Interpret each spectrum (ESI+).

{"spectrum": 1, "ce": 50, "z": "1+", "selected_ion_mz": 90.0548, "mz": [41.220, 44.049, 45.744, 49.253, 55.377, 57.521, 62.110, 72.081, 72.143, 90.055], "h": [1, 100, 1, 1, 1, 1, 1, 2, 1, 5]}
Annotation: Likely formula C3H7NO2 ([M+H]+, ion C3H8NO2+). Likely class: Carboxylic acids and derivatives. It comes off at 683 s.
Possible structures for C3H7NO2 [M+H]+ (probability): Alanine, CC(N)C(=O)O (0.26); Sarcosine, CNCC(=O)O (0.13); other (0.61)
Peak formulas, by exact mass: 90.055 precursor; 44.049 C2H6N+ loss of CH2O2

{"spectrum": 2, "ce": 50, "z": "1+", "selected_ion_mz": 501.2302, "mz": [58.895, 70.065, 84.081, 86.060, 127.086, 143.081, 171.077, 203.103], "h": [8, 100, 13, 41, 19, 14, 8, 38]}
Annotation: Ion formula probably C20H33N6O9+. It comes off at 684 s.
Peak formulas, by exact mass: 143.081 C6H11N2O2+; 127.086 C6H11N2O+; 86.060 C4H8NO+; 84.081 C5H10N+; 70.065 C4H8N+

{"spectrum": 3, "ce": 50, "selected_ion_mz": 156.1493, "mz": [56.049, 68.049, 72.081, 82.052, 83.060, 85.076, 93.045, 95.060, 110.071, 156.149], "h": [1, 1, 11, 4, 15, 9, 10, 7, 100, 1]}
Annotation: Likely formula C8H17N3 ([M+H]+, ion C8H18N3+). Much of the strong signal is not assigned to this ion. The spectrum may be mixed. It comes off at 684 s.

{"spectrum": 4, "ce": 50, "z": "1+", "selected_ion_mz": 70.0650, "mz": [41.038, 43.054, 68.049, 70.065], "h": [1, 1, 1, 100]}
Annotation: Composition C4H8N+; not identified further. May be an in-source fragment. It comes off at 687 s.
Peak formulas, by exact mass: 70.065 precursor; 43.054 C3H7+ loss of HCN; 41.038 C3H5+ loss of CH3N

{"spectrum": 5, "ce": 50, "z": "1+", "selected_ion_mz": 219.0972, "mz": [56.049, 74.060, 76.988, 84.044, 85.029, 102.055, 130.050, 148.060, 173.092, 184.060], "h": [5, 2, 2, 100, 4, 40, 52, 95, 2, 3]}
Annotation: [M+H]+ of C8H14N2O5; probably Alanine glutamate, CC(N)C(=O)NC(CCC(=O)O)C(=O)O or a near isomer. It comes off at 686 s.
Possible structures for C8H14N2O5 [M+H]+ (probability): Alanine glutamate, CC(N)C(=O)NC(CCC(=O)O)C(=O)O (0.82); other (0.18)
Peak formulas, by exact mass: 148.060 C5H10NO4+ loss of C3H5NO; 130.050 C5H8NO3+ loss of C3H7NO2; 102.055 C4H8NO2+ loss of C4H7NO3; 84.044 C4H6NO+ loss of C4H9NO4; 56.049 C3H6N+ loss of C5H9NO5

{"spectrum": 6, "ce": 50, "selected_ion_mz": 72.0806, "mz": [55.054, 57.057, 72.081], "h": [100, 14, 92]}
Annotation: Composition C4H10N+; not identified further. May be an in-source fragment. It comes off at 682 s.
Peak formulas, by exact mass: 72.081 precursor; 55.054 C4H7+ loss of NH3

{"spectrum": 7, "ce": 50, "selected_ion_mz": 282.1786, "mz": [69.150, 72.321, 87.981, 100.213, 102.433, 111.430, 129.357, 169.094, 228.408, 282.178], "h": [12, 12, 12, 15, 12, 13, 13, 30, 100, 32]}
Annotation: Composition C12H25N3NaO3+; not identified further. A better scan would help confirm this. Much of the strong signal is not assigned to this ion. It comes off at 688 s.

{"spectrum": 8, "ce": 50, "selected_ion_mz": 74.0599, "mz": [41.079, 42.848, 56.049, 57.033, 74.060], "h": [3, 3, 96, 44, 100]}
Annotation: Likely formula C3H7NO ([M+H]+, ion C3H8NO+). It comes off at 684 s.
Possible structures for C3H7NO [M+H]+ (probability): Aminoacetone, CC(=O)CN (0.39); Propanamide, CCC(N)=O (0.09); 2-aminoprop-2-en-1-ol, C=C(N)CO (0.03); other (0.49)
Peak formulas, by exact mass: 74.060 precursor; 57.033 C3H5O+ loss of NH3; 56.049 C3H6N+ loss of H2O

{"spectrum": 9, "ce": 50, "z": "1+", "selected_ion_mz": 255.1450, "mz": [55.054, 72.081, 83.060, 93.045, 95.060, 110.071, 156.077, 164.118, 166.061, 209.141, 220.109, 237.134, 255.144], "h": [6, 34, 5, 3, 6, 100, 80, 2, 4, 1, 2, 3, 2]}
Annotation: [M+H]+ of C11H18N4O3; probably valylhistidine, CC(C)C(N)C(=O)NC(Cc1cnc[nH]1)C(=O)O or a near isomer. Likely class: Carboxylic acids and derivatives. It comes off at 688 s.
Possible structures for C11H18N4O3 [M+H]+ (probability): valylhistidine, CC(C)C(N)C(=O)NC(Cc1cnc[nH]1)C(=O)O (0.73); other (0.27)
Peak formulas, by exact mass: 255.144 precursor; 156.077 C6H10N3O2+ loss of C5H9NO; 110.071 C5H8N3+ loss of C6H11NO3; 95.060 C5H7N2+ loss of C6H12N2O3; 83.060 C4H7N2+ loss of C7H12N2O3; 72.081 C4H10N+ loss of C7H9N3O3; 55.054 C4H7+

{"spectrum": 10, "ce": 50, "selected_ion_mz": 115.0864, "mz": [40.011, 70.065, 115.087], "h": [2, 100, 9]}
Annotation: Composition C5H11N2O+; not identified further. A better scan would help confirm this. It comes off at 683 s.
Possible structures (probability): Ornithine, NCCCC(N)C(=O)O as [M+H-H2O]+ (0.30); prolinamide, NC(=O)C1CCCN1 as [M+H]+ (0.07); 3-aminopiperidin-2-one, NC1CCCNC1=O as [M+H]+ (0.03); other (0.60)
Peak formulas, by exact mass: 115.087 precursor; 70.065 C4H8N+ loss of CH3NO

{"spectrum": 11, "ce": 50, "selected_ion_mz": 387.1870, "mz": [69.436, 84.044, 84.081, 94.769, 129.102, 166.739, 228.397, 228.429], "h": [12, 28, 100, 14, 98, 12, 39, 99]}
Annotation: Likely formula C16H28N4O8 ([M+H-H2O]+, ion C16H27N4O7+). It comes off at 686 s.
Possible structures (probability): NCCCCC(NC(=O)C1CCC(=O)N1)C(=O)NC(CCC(=O)O)C(=O)O as [M+H]+ (in silico) (0.07); PyroGlu-Glu-Lys, NCCCCC(NC(=O)C(CCC(=O)O)NC(=O)C1CCC(=O)N1)C(=O)O as [M+H]+ (0.04); Glu-Lys-Glu, NCCCCC(NC(=O)C(N)CCC(=O)O)C(=O)NC(CCC(=O)O)C(=O)O as [M+H-H2O]+ (0.03); other (0.86)
Peak formulas, by exact mass: 129.102 C6H13N2O+; 84.081 C5H10N+; 84.044 C4H6NO+

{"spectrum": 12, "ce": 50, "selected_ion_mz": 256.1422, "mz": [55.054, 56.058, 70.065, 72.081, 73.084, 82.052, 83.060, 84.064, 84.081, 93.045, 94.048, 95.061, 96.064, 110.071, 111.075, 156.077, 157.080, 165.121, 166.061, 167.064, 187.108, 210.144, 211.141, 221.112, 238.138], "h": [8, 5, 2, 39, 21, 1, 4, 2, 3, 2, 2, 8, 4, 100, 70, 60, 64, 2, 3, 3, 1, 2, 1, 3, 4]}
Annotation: Small ions: 156.077 C6H10N3O2+, 110.071 C5H8N3+, 95.061 C5H7N2+, 72.081 C4H10N+, 55.054 C4H7+. Possible markers: 110.071 (histidine immonium). No confident formula. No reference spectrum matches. The spectrum may be mixed. It comes off at 687 s.

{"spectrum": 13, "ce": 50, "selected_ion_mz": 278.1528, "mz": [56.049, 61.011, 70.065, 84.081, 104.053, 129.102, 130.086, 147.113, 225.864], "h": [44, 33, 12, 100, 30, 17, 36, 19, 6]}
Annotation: [M+H]+ of C11H23N3O3S; a weak lead is methionyllysine, CSCCC(N)C(=O)NC(CCCCN)C(=O)O or something close to it. Likely class: Carboxylic acids and derivatives. It comes off at 687 s.
Possible structures for C11H23N3O3S [M+H]+ (probability): methionyllysine, CSCCC(N)C(=O)NC(CCCCN)C(=O)O (0.66); other (0.34)
Peak formulas, by exact mass: 147.113 C6H15N2O2+ loss of C5H9NOS; 130.086 C6H12NO2+ loss of C5H12N2OS; 129.102 C6H13N2O+ loss of C5H11NO2S; 104.053 C4H10NS+ loss of C7H14N2O3; 84.081 C5H10N+ loss of C6H14N2O3S; 70.065 C4H8N+; 61.011 C2H5S+; 56.049 C3H6N+

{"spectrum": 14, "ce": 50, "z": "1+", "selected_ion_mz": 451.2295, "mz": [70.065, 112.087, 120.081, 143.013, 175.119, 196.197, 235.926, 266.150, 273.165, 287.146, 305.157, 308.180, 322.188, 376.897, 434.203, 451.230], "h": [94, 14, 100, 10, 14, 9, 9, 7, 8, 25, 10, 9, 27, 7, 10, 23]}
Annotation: [M+H]+ of C20H30N6O6; a weak lead is Arg-Phe-Glu, NC(N)=NCCCC(N)C(=O)NC(Cc1ccccc1)C(=O)NC(CCC(=O)O)C(=O)O or something close to it. It comes off at 684 s.
Possible structures for C20H30N6O6 [M+H]+ (probability): Arg-Phe-Glu, NC(N)=NCCCC(N)C(=O)NC(Cc1ccccc1)C(=O)NC(CCC(=O)O)C(=O)O (0.06); Phe-Arg-Glu, NC(N)=NCCCC(NC(=O)C(N)Cc1ccccc1)C(=O)NC(CCC(=O)O)C(=O)O (0.04); other (0.90)
Peak formulas, by exact mass: 451.230 precursor; 434.203 C20H28N5O6+ loss of NH3; 322.188 C15H24N5O3+ loss of C5H7NO3; 305.157 C10H21N6O5+ loss of C10H10O; 287.146 C10H19N6O4+ loss of C10H12O2; 266.150 C13H20N3O3+ loss of C7H11N3O3; 175.119 C6H15N4O2+; 120.081 C8H10N+; 112.087 C5H10N3+; 70.065 C4H8N+

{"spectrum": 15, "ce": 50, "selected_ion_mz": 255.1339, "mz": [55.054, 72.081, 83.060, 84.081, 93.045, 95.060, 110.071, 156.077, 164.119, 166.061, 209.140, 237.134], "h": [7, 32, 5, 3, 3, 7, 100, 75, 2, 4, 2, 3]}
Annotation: Small ions: 110.071 C5H8N3+, 95.060 C5H7N2+, 83.060 C4H7N2+, 72.081 C4H10N+, 55.054 C4H7+. Possible markers: 110.071 (histidine immonium). No confident formula. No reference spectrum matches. The spectrum may be mixed. It comes off at 683 s.

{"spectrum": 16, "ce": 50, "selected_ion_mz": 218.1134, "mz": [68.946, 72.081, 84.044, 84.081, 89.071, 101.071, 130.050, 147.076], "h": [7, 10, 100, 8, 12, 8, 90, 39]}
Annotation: [M+H]+ of C8H15N3O4; probably Alanyl-l-glutamine, CC(N)C(=O)NC(CCC(N)=O)C(=O)O or a near isomer. Likely class: Carboxylic acids and derivatives. It comes off at 682 s.
Possible structures for C8H15N3O4 [M+H]+ (probability): Alanyl-l-glutamine, CC(N)C(=O)NC(CCC(N)=O)C(=O)O (0.75); other (0.25)
Peak formulas, by exact mass: 147.076 C5H11N2O3+ loss of C3H5NO; 130.050 C5H8NO3+ loss of C3H8N2O; 101.071 C4H9N2O+ loss of C4H7NO3; 89.071 C3H9N2O+ loss of C5H7NO3; 84.081 C5H10N+ loss of C3H6N2O4; 84.044 C4H6NO+ loss of C4H10N2O3; 72.081 C4H10N+ loss of C4H6N2O4

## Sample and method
Organism: Escherichia coli
MS platform: Thermo Orbitrap Exploris 240
Material: culture supernatant
Time: 2 h
Dose: 4x MIC
Strain: clinical isolate
Data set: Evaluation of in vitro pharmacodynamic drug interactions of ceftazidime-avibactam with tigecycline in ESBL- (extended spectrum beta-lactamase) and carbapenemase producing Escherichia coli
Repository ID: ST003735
